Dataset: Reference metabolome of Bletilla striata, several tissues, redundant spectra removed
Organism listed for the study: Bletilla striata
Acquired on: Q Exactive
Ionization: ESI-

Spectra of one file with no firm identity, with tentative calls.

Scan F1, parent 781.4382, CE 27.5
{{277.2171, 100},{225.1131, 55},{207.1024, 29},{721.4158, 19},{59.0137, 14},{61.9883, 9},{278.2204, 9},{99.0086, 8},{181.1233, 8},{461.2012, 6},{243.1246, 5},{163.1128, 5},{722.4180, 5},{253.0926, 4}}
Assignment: Tentative composition C41H65O14-.

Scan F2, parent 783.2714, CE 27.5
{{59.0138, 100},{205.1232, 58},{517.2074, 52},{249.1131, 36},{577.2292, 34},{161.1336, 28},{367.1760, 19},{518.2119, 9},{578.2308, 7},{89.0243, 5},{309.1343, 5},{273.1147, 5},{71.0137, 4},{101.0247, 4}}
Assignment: C36H47O19-; most likely C36H48O19 as [M-H]-. No structure assigned.
Fragment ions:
- 577.2292: C29H37O12-
- 273.1147: C16H17O4-
- 249.1131: C14H17O4-
- 205.1232: C13H17O2-
- 161.1336: C12H17-
- 101.0247: C4H5O3-
- 89.0243: C3H5O3-
- 71.0137: C3H3O2-
- 59.0138: C2H3O2-

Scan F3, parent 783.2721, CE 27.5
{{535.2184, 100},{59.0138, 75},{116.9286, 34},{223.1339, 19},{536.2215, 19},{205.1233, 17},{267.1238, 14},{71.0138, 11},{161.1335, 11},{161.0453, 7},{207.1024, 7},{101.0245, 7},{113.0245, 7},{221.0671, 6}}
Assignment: Tentative composition C36H47O19-.
